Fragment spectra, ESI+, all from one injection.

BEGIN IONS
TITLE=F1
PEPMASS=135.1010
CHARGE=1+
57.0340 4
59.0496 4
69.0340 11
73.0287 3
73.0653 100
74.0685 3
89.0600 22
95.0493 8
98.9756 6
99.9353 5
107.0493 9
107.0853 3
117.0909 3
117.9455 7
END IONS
Precursor loses C2H6O to 89.0600. [M+H]+ of C6H14O3, probably 2-(2-Ethoxyethoxy)ethanol, CCOCCOCCO. Estimated probability 0.77. Observed at 1.4 min.
Possible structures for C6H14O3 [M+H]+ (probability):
- 2-(2-Ethoxyethoxy)ethanol, CCOCCOCCO: 0.77
- none of these: 0.23

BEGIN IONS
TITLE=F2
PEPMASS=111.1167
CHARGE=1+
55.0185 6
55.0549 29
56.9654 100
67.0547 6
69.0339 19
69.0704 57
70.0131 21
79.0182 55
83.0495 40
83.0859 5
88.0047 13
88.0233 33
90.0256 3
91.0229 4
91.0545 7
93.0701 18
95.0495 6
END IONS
Precursor loses C3H6 to 69.0704, C4H8 to 55.0549. Ion formula probably C8H15+. A better scan would help confirm this. Some main peaks are unassigned, so the spectrum may be mixed. Observed at 1.5 min.

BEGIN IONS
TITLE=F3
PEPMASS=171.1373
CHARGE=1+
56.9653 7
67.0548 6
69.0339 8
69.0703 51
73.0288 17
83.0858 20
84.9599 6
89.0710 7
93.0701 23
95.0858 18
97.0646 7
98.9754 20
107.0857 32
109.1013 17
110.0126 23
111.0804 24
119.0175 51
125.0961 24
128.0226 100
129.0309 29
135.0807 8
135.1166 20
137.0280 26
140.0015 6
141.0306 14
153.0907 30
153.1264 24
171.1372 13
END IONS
Precursor loses H2O to 153.1264, 2 H2O to 135.1166, C2H6O to 125.0961. Ion C10H19O2+, likely [M+H]+ of C10H18O2; structure open. Observed at 1.5 min.

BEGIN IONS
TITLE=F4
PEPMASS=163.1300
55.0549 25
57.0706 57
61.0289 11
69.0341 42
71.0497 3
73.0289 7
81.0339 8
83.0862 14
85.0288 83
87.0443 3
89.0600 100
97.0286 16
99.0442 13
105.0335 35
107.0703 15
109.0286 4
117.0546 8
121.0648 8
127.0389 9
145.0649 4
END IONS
By mass alone: 89.0600 C4H9O2+. Observed at 1.6 min.

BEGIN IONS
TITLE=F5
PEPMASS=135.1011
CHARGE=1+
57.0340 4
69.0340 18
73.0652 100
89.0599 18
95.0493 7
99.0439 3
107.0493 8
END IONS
Precursor loses C2H6O to 89.0599. [M+H]+ of C6H14O3, probably 2-(2-Ethoxyethoxy)ethanol, CCOCCOCCO. Likely class: Organooxygen compounds. Estimated probability 0.77. Observed at 1.6 min.
Possible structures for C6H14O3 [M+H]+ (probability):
- 2-(2-Ethoxyethoxy)ethanol, CCOCCOCCO: 0.77
- none of these: 0.23

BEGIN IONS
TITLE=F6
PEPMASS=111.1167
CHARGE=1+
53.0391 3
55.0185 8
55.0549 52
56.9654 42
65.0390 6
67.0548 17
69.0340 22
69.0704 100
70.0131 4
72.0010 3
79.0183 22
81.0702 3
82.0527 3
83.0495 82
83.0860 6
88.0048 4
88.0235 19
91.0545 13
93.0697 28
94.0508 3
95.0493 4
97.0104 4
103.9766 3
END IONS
Precursor loses C3H6 to 69.0704, C4H8 to 55.0549. Ion formula probably C8H15+. May be an in-source fragment. Observed at 1.6 min.

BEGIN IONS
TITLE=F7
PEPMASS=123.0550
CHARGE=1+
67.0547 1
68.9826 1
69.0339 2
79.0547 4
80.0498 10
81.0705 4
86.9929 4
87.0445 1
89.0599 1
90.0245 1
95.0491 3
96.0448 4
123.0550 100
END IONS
Precursor loses HCN to 96.0448, HNCO to 80.0498. [M+H]+ of C6H6N2O, probably Nicotinamide, NC(=O)c1cccnc1. Estimated probability 0.84. Observed at 1.6 min.
Possible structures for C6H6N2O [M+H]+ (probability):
- Nicotinamide, NC(=O)c1cccnc1: 0.84
- Isonicotinamide, NC(=O)c1ccncc1: 0.05
- none of these: 0.11

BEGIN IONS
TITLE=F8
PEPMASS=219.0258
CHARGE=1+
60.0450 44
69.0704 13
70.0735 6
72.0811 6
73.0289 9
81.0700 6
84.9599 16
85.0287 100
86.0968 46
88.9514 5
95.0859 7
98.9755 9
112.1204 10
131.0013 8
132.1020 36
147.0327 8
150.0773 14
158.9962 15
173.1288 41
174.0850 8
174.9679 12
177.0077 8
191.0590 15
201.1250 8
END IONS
By mass alone: 85.0287 C4H5O2+, 73.0289 C3H5O2+, 60.0450 C2H6NO+. Observed at 1.7 min.

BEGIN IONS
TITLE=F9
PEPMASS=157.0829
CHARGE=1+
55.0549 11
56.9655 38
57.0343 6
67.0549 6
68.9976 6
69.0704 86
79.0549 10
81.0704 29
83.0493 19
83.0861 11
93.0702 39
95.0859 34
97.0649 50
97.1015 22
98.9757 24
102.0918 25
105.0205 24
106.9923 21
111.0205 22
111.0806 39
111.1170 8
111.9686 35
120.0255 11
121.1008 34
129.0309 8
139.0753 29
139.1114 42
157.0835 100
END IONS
Ion formula probably C6H14NaO3+. A better scan would help confirm this. Observed at 1.7 min.

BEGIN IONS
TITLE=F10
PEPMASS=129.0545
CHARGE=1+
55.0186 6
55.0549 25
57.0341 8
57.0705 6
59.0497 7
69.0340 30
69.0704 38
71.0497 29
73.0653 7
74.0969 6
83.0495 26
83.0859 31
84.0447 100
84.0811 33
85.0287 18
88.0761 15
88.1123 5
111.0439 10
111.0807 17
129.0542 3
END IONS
Precursor loses H2O to 111.0439, CH2O2 to 83.0495, C2H4O2 to 69.0340, C2H2O3 to 55.0549. By mass alone: 85.0287 C4H5O2+, 84.0447 C4H6NO+, 83.0495 C5H7O+, 71.0497 C4H7O+, 69.0704 C5H9+, 69.0340 C4H5O+, 57.0341 C3H5O+, 55.0549 C4H7+. Observed at 1.7 min.

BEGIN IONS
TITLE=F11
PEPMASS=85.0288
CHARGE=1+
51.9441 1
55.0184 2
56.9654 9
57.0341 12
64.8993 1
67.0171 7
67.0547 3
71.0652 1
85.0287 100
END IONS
Precursor loses CO to 57.0341, CH2O to 55.0184. By mass alone: 57.0341 C3H5O+, 55.0184 C3H3O+. Observed at 1.7 min.

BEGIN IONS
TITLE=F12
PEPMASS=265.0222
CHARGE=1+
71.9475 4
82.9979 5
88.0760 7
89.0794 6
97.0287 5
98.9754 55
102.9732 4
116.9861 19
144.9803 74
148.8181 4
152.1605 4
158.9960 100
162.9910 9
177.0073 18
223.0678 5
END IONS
Reads as calcium adduct ion (CaC7H13O8+). Estimated probability 0.68. Observed at 1.7 min.

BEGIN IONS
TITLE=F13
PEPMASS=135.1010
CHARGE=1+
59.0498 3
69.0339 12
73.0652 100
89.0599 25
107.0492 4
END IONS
Precursor loses C2H6O to 89.0599. [M+H]+ of C6H14O3, probably 2-(2-Ethoxyethoxy)ethanol, CCOCCOCCO. Estimated probability 0.77. Observed at 1.8 min.
Possible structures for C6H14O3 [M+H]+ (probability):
- 2-(2-Ethoxyethoxy)ethanol, CCOCCOCCO: 0.77
- none of these: 0.23

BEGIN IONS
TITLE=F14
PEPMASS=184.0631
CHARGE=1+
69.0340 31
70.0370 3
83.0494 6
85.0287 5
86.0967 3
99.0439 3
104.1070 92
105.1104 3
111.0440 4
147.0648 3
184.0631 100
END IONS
Precursor loses SO3 to 104.1070. Ion formula probably C5H14NO4S+. Estimated probability 0.83. Observed at 1.8 min.

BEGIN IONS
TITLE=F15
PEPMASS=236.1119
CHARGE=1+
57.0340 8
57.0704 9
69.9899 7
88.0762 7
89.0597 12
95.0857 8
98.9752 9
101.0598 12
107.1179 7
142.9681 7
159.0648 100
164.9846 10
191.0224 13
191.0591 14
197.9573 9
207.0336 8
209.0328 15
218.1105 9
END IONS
[M+NH4]+ of C9H14O6; a weak lead is triacetin, CC(=O)OCC(COC(C)=O)OC(C)=O or something close to it. Estimated probability 0.55. Observed at 1.8 min.
Possible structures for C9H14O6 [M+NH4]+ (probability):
- triacetin, CC(=O)OCC(COC(C)=O)OC(C)=O: 0.33
- none of these: 0.67

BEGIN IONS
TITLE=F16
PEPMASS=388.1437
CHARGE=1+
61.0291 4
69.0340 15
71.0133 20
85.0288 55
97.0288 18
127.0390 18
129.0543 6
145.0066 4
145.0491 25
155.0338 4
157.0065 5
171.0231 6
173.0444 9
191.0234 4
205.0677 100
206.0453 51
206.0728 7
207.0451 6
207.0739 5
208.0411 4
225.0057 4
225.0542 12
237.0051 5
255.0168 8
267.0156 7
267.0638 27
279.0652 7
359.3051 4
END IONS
Ion formula probably C13H26NO12+. Estimated probability 0.77. Observed at 1.8 min.

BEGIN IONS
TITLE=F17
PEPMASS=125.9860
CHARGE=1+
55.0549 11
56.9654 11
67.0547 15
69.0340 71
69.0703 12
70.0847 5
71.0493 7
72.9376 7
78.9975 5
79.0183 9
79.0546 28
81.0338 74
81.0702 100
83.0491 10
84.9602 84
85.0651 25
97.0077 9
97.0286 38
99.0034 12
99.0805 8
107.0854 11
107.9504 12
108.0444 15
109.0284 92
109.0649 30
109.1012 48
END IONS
By mass alone: 79.0183 C5H3O+. Observed at 1.8 min.

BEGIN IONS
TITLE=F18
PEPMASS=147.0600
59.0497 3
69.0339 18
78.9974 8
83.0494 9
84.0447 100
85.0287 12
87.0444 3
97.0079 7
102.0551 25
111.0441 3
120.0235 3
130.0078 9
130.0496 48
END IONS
By mass alone: 84.0447 C4H6NO+, 83.0494 C5H7O+, 69.0339 C4H5O+. Observed at 1.8 min.

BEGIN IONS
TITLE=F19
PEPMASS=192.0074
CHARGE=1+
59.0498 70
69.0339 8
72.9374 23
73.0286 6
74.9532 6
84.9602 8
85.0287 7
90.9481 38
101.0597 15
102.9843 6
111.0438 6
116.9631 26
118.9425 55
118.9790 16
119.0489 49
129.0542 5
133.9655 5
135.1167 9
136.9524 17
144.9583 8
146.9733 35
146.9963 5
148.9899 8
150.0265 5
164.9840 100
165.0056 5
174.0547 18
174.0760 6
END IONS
Likely inorganic or metal-containing ion. Estimated probability 0.80. Observed at 1.8 min.

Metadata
Listed for the study as a whole: Bacteria, Fungi
Instrument: Q Exactive Plus
Preparation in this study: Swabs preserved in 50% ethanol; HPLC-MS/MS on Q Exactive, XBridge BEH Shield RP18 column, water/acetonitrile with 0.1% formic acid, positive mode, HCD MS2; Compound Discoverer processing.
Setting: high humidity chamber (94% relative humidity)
Material: building material coupon swab
Project: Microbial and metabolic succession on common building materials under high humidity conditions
Keywords: metabolomics, built environment
